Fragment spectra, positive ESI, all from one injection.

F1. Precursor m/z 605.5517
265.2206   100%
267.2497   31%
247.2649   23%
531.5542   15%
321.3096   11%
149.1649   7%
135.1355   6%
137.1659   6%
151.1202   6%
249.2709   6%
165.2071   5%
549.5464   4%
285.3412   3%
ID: Ion formula probably C39H73O4+. Much of the strong signal is not assigned to this ion. tR 22.7 min.

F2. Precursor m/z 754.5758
364.2924   100%
392.3158   84% (C24H42NO3+)
391.3822   52%
363.3640   34% (C25H47O+)
736.5802   26%
266.2883   5%
390.3850   4%
ID: Ion formula probably C43H81NO7P+. Class: Glycerophospholipids. This scan alone may not settle the call. tR 22.7 min.

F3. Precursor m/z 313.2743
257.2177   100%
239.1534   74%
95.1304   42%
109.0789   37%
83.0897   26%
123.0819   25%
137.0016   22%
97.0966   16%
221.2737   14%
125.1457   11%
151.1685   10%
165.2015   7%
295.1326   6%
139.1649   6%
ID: Ion formula probably C19H37O3+. This scan alone may not settle the call. Much of the strong signal is not assigned to this ion. tR 22.8 min.

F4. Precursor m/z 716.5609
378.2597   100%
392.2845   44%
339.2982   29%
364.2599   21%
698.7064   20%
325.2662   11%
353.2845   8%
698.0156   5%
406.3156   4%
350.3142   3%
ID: The ion is C40H79NO7P+. This scan alone may not settle the call. tR 22.8 min.

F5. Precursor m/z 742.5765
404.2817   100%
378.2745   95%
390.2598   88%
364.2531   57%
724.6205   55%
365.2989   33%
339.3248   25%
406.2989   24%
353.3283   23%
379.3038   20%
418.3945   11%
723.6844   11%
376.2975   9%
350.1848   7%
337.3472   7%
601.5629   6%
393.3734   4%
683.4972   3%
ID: Ion formula probably C42H81NO7P+. This scan alone may not settle the call. tR 22.8 min.

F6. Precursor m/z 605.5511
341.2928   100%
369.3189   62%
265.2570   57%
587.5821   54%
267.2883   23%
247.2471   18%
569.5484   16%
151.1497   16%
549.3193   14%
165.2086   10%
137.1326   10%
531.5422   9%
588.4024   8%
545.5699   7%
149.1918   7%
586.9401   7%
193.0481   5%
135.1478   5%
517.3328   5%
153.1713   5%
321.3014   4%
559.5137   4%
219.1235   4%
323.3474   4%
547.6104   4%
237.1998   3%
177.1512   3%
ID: Ion formula probably C39H73O4+. Much of the strong signal is not assigned to this ion. tR 22.8 min.

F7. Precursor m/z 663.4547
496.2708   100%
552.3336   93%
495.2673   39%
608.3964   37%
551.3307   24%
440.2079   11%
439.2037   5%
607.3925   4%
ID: Likely Tris(2,4-di-tert-butylphenyl)phosphate, CC(C)(C)c1ccc(OP(=O)(Oc2ccc(C(C)(C)C)cc2C(C)(C)C)Oc2ccc(C(C)(C)C)cc2C(C)(C)C)c(C(C)(C)C)c1 (C42H63O4P, [M+H]+). tR 22.9 min.

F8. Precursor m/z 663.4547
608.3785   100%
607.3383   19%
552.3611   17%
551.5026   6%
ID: The ion is C42H64O4P+. This scan alone may not settle the call. Much of the strong signal is not assigned to this ion. tR 22.9 min.

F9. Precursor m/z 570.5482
570.5494   100% (C35H72NO4+ precursor)
95.0858   25% (C7H11+)
225.2222   18% (C15H29O+)
109.1016   16% (C8H13+)
272.2975   16%
135.1173   12% (C10H15+)
121.1016   10% (C9H13+)
123.1173   9% (C9H15+)
254.2870   8%
97.1019   7% (C7H13+)
149.1330   5% (C11H17+)
111.1175   5% (C8H15+)
137.1330   5% (C10H17+)
96.0921   3%
107.0859   3% (C8H11+)
93.0701   3% (C7H9+)
207.2116   3% (C15H27+)
125.1332   2% (C9H17+)
151.1488   2% (C11H19+)
299.2593   2% (C18H35O3+)
172.2084   2%
158.1926   2%
110.1080   2%
163.1488   2% (C12H19+)
103.1392   2%
139.1123   2% (C9H15O+)
111.0808   1% (C7H11O+)
99.0807   1% (C6H11O+)
102.1330   1%
144.1769   1%
271.2918   1%
122.1077   1%
153.1283   1% (C10H17O+)
118.1614   1%
115.1387   1%
130.1611   1%
ID: Ion formula probably C35H72NO4+. This scan alone may not settle the call. tR 22.9 min.

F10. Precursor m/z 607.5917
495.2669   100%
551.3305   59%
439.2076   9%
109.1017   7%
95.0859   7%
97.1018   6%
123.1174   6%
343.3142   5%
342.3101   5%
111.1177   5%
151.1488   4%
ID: Low-mass fragments fit 123.1174 C9H15+, 109.1017 C8H13+, 97.1018 C7H13+, 95.0859 C7H11+. tR 22.9 min.

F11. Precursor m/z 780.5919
392.2936   100% (C20H43NO4P+)
389.3297   43% (C25H43NO2+•)
762.6517   14%
418.3586   5%
294.3186   3%
390.3488   3%
ID: Ion formula probably C45H83NO7P+. tR 23.0 min.

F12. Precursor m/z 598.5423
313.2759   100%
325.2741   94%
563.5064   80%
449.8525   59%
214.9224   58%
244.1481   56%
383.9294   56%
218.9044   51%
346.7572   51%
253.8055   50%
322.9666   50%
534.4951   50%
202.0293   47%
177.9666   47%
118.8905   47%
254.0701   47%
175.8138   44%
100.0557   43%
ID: The ion is C36H72NO5+. tR 23.0 min.

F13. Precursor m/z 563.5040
563.5046   100% (C36H67O4+ precursor)
95.0857   40% (C7H11+)
109.1014   25% (C8H13+)
97.1014   22% (C7H13+)
123.1171   16% (C9H15+)
135.1172   15% (C10H15+)
121.1015   14% (C9H13+)
111.1170   11% (C8H15+)
251.2376   10% (C17H31O+)
137.1329   9% (C10H17+)
239.2377   7% (C16H31O+)
149.1328   7% (C11H17+)
151.1486   6% (C11H19+)
225.2218   6% (C15H29O+)
233.2269   5% (C17H29+)
265.2529   5% (C18H33O+)
278.2854   5%
125.1328   4% (C9H17+)
107.0858   4% (C8H11+)
93.0700   3% (C7H9+)
165.1641   3% (C12H21+)
163.1487   3% (C12H19+)
139.1121   3% (C9H15O+)
247.2427   2% (C18H31+)
111.0809   2% (C7H11O+)
99.0806   2% (C6H11O+)
237.2218   2% (C16H29O+)
279.2887   2%
125.0964   2%
97.0648   1%
221.2277   1%
177.1640   1%
153.1283   1%
ID: Ion formula probably C36H67O4+. tR 23.0 min.

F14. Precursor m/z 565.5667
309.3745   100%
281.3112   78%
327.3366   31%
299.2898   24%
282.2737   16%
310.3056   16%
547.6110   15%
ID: The ion is C36H73N2O2+. This scan alone may not settle the call. Much of the strong signal is not assigned to this ion. tR 23.1 min.

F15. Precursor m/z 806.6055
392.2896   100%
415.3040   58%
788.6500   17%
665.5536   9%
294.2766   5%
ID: Ion formula probably C47H85NO7P+. This scan alone may not settle the call. tR 23.1 min.

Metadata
Organism or sample type: Homo sapiens
Instrument: LTQ Orbitrap Velos
Study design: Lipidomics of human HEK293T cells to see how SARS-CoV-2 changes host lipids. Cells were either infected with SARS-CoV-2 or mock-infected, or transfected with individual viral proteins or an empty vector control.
Material: cells
Time: 24 h
Treatment: mock infection
Strain: HEK293T-ACE2
Dataset: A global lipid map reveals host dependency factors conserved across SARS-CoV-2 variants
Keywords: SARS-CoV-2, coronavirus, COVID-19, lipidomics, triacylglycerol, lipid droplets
